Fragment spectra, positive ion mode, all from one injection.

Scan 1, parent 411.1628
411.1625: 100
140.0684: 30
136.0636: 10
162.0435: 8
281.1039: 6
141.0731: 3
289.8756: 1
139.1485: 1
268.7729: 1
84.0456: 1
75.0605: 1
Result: The ion is C18H28NaO9+. Another ion of the same compound would help confirm this. Observed at 93 s.

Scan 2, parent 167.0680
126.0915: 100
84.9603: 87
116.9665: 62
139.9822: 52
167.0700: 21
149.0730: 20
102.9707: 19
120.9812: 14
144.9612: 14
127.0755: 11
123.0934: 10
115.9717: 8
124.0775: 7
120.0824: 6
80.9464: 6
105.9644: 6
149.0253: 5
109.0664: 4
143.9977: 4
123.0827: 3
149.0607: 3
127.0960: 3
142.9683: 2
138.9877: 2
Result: Unassigned. Observed at 93 s.

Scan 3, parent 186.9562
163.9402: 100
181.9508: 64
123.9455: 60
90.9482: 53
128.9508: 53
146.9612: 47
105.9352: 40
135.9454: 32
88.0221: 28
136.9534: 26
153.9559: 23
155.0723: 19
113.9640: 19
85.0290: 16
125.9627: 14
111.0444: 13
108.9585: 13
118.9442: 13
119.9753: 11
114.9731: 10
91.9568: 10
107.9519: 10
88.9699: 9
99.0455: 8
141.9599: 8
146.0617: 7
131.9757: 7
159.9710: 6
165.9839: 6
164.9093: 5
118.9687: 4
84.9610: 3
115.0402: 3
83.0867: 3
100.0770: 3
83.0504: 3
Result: Likely inorganic or metal-containing ion. Estimated probability 0.80. Observed at 93 s.

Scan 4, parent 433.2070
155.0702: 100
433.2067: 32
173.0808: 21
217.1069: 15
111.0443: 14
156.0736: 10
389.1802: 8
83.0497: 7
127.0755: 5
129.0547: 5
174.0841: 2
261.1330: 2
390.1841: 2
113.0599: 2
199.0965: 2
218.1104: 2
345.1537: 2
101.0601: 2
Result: Tentatively 1,4,7,14,17,20-hexaoxacyclohexacosane-8,13,21,26-tetrone, O=C1CCCCC(=O)OCCOCCOC(=O)CCCCC(=O)OCCOCCO1 (C20H32O10, [M+H]+). Class: Carboxylic acids and derivatives. Estimated probability 0.67. Observed at 93 s.
Annotated peaks: 83.0497 C5H7O+; 111.0443 C6H7O2+; 127.0755 C7H11O2+; 129.0547 C6H9O3+; 389.1802 C18H29O9+ (loss of C2H4O); 433.2067 C20H33O10+ precursor
Ranked candidates for C20H32O10 [M+H]+: 1,4,7,14,17,20-hexaoxacyclohexacosane-8,13,21,26-tetrone, O=C1CCCCC(=O)OCCOCCOC(=O)CCCCC(=O)OCCOCCO1 (67%); none of these (33%)

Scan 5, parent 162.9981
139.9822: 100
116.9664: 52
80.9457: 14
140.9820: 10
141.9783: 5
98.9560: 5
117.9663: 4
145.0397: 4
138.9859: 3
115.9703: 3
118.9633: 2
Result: Likely inorganic or metal-containing ion. Estimated probability 0.80. Observed at 94 s.

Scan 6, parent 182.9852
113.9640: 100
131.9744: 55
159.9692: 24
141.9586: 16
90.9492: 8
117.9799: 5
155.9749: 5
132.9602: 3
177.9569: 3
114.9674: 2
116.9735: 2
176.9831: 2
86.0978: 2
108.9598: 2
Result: Likely inorganic or metal-containing ion. Estimated probability 0.80. Observed at 94 s.

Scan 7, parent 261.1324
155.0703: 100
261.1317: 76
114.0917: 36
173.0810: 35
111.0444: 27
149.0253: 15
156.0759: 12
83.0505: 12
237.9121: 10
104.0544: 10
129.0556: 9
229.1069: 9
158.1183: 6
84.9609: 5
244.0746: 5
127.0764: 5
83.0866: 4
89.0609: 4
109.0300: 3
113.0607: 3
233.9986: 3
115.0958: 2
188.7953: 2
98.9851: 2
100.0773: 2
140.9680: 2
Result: Reads as magnesium adduct ion (MgC12H19N3O2+). Estimated probability 0.65. Observed at 95 s.

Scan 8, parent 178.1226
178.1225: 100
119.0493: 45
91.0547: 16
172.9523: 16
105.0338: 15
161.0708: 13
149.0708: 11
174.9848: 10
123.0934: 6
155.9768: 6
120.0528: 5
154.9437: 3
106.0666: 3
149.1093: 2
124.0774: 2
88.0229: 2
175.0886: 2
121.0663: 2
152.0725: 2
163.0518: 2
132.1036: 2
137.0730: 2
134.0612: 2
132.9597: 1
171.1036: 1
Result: Best ion formula, uncertain: C11H16NO+. Estimated probability 0.87. Observed at 96 s.
Annotated peaks: 91.0547 C7H7+ (loss of C4H9NO); 105.0338 C7H5O+ (loss of C4H11N); 106.0666 C7H8N+ (loss of C4H8O); 119.0493 C8H7O+ (loss of C3H9N); 124.0774 C7H10NO+ (loss of C4H6); 178.1225 C11H16NO+ precursor

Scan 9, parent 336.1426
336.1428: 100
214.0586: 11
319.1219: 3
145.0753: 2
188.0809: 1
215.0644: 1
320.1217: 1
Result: Likely formula C16H19N5O2 ([M+Na]+, ion C16H19N5NaO2+). Estimated probability 0.82. Observed at 97 s.
Annotated peaks: 214.0586 C9H9N3NaO2+; 336.1428 C16H19N5NaO2+ precursor

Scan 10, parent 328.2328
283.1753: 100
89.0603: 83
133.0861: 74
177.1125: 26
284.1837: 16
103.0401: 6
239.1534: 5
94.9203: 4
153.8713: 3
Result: Tentatively CCOCCOCCOCCOCCOCCOCCO (C14H30O7, [M+NH4]+). Class: Organooxygen compounds. Estimated probability 0.62. Observed at 97 s.
Annotated peaks: 89.0603 C4H9O2+; 103.0401 C4H7O3+; 133.0861 C6H13O3+; 177.1125 C8H17O4+; 283.1753 C12H27O7+ (loss of C2H7N)
Ranked candidates for C14H30O7 [M+NH4]+: CCOCCOCCOCCOCCOCCOCCO (62%); none of these (38%)

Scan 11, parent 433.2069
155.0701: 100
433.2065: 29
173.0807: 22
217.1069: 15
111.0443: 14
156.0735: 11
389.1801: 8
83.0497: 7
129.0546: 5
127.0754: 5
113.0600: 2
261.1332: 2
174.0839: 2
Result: Tentatively 1,4,7,14,17,20-hexaoxacyclohexacosane-8,13,21,26-tetrone, O=C1CCCCC(=O)OCCOCCOC(=O)CCCCC(=O)OCCOCCO1 (C20H32O10, [M+H]+). Class: Carboxylic acids and derivatives. Estimated probability 0.67. Observed at 100 s.
Annotated peaks: 83.0497 C5H7O+; 111.0443 C6H7O2+; 127.0754 C7H11O2+; 129.0546 C6H9O3+; 389.1801 C18H29O9+ (loss of C2H4O); 433.2065 C20H33O10+ precursor
Ranked candidates for C20H32O10 [M+H]+: 1,4,7,14,17,20-hexaoxacyclohexacosane-8,13,21,26-tetrone, O=C1CCCCC(=O)OCCOCCOC(=O)CCCCC(=O)OCCOCCO1 (67%); none of these (33%)

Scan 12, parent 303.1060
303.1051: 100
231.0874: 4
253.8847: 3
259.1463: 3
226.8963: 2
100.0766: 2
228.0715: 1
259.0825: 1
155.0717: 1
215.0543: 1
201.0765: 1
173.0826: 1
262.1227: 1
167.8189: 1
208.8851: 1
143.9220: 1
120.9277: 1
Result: Best ion formula, uncertain: C11H20NaO8+. This scan alone may not settle the call. Observed at 100 s.

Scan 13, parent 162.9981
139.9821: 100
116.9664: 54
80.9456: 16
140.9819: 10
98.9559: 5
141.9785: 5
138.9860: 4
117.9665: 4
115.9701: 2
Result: Likely inorganic or metal-containing ion. Estimated probability 0.80. Observed at 100 s.

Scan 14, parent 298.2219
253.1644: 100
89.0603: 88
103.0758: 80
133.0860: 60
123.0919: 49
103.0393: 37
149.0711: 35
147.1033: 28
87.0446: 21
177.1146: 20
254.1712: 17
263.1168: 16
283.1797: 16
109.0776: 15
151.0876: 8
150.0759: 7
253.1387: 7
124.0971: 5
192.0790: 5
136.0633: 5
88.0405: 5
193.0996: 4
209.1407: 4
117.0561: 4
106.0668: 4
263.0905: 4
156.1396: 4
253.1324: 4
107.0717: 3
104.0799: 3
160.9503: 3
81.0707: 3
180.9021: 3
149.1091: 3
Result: Best ion formula, uncertain: C13H32NO6+. Estimated probability 0.57. Observed at 101 s.
Annotated peaks: 87.0446 C4H7O2+; 89.0603 C4H9O2+; 103.0393 C4H7O3+; 103.0758 C5H11O2+; 117.0561 C5H9O3+; 133.0860 C6H13O3+; 147.1033 C7H15O3+; 209.1407 C9H21O5+ (loss of C4H11NO); 253.1644 C11H25O6+ (loss of C2H7N)

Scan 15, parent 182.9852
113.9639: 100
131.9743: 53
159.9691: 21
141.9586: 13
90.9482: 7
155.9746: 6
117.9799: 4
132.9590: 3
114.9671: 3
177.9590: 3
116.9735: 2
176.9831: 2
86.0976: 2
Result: Likely inorganic or metal-containing ion. Estimated probability 0.80. Observed at 102 s.

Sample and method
Sample origin: Homo sapiens
MS platform: Q Exactive
Preparation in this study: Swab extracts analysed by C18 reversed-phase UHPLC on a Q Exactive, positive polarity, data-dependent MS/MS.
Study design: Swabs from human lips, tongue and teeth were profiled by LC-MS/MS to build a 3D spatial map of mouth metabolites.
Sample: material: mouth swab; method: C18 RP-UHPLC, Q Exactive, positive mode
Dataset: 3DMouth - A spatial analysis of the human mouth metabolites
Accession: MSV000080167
